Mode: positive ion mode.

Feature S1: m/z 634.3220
599.2852,100 [C33H43O10+ (loss of H2O + NH3)]|177.0910,27 [C11H13O2+]|403.1909,22|117.0702,22 [C9H9+]|421.2016,21|171.1172,21 [C13H15+]|185.1325,20 [C14H17+]|69.0344,20 [C4H5O+]|213.1272,19 [C15H17O+]|157.1015,17 [C12H13+]|567.2600,17 [C32H39O9+ (loss of CH9NO2)]|105.0704,16 [C8H9+]|119.0861,16 [C9H11+]|133.1014,15 [C10H13+]
Annotation?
Ion formula probably C33H48NO11+. (p = 0.59). Energy setting: 27.5.

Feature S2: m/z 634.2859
389.1597,100 [C21H25O7+]|245.0810,64 [C14H13O4+]|567.2220,42|287.1280,40 [C17H19O4+]|161.0599,39 [C10H9O2+]|549.2130,30 [C31H33O9+ (loss of CH11NO3)]|227.1068,30 [C15H15O2+]|105.0704,27 [C8H9+]|201.1277,24 [C14H17O+]|199.1119,22 [C14H15O+]|388.1519,21 [C21H24O7+•]|133.0650,21 [C9H9O+]|131.0492,21 [C9H7O+]|507.2023,17 [C29H31O8+ (loss of C3H13NO4)]
Which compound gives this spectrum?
Ion formula probably C32H44NO12+. (p = 0.72). Energy setting: 27.5.

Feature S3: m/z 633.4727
81.0706,100 [C6H9+]|67.0551,88 [C5H7+]|633.4731,83 [C38H65O7+ precursor]|95.0861,78 [C7H11+]|91.0549,68 [C7H7+]|79.0550,49 [C6H7+]|93.0705,47 [C7H9+]|69.0707,46 [C5H9+]|105.0703,41 [C8H9+]|55.0552,35 [C4H7+]|131.0857,34 [C10H11+]|83.0862,33 [C6H11+]|117.0702,32 [C9H9+]|583.4362,31 [C37H59O5+ (loss of CH6O2)]
What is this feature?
Ion formula probably C38H65O7+. (p = 0.84). Energy setting: 27.5.

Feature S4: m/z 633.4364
211.1694,100 [C13H23O2+]|109.1016,97 [C8H13+]|135.1170,87 [C10H15+]|193.1590,49 [C13H21O+]|175.1484,41 [C13H19+]|95.0861,34 [C7H11+]|119.0859,31 [C9H11+]|81.0706,23 [C6H9+]|133.1014,22 [C10H13+]|107.0861,20 [C8H11+]|67.0551,19 [C5H7+]|137.0962,17 [C9H13O+]|123.0807,14 [C8H11O+]|121.1015,13 [C9H13+]
Which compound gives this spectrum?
Ion formula probably C37H61O8+. (p = 0.56). Energy setting: 27.5.

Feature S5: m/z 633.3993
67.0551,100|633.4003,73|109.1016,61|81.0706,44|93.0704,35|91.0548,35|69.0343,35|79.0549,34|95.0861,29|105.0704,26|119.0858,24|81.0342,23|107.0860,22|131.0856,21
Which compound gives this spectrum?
Low-mass fragments fit 131.0856 C10H11+, 119.0858 C9H11+, 109.1016 C8H13+, 107.0860 C8H11+, 105.0704 C8H9+, 95.0861 C7H11+, 93.0704 C7H9+, 91.0548 C7H7+, 81.0706 C6H9+, 81.0342 C5H5O+, 79.0549 C6H7+. Energy setting: 27.5.

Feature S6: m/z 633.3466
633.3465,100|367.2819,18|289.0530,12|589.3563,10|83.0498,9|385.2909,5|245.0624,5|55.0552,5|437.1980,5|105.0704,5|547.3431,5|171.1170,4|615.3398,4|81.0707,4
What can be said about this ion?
Low-mass fragments fit 171.1170 C13H15+, 105.0704 C8H9+, 83.0498 C5H7O+. Energy setting: 27.5.

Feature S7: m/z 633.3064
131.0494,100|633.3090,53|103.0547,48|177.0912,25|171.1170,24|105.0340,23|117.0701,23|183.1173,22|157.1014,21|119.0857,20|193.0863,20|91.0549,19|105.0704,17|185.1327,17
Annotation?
Formula candidates: C37H45O9+ (score 0.64, explains 100%). Top candidate: [M+H]+ of C37H44O9. If C37H45O9+: fragment formulas: 193.0863 C11H13O3+, 185.1327 C14H17+, 183.1173 C14H15+, 177.0912 C11H13O2+, 171.1170 C13H15+, 157.1014 C12H13+, 131.0494 C9H7O+, 119.0857 C9H11+, 117.0701 C9H9+, 105.0704 C8H9+, 105.0340 C7H5O+, 103.0547 C8H7+, 91.0549 C7H7+. Energy setting: 27.5.

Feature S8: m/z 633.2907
161.0600,100 [C10H9O2+]|481.1864,72|499.1961,62 [C27H31O9+ (loss of C6H14O3)]|105.0703,53 [C8H9+]|257.0809,52 [C15H13O4+]|95.0498,52 [C6H7O+]|303.1225,50|133.0651,44 [C9H9O+]|463.1754,43|259.0960,41|633.2867,41 [C33H45O12+ precursor]|57.0708,39 [C4H9+]|91.0549,38 [C7H7+]|241.0860,35 [C15H13O3+]
Identity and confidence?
Ion formula probably C33H45O12+. (p = 0.84). Energy setting: 27.5.

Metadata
Study organism: Melia azedarach
Acquired on: Q Exactive
Project: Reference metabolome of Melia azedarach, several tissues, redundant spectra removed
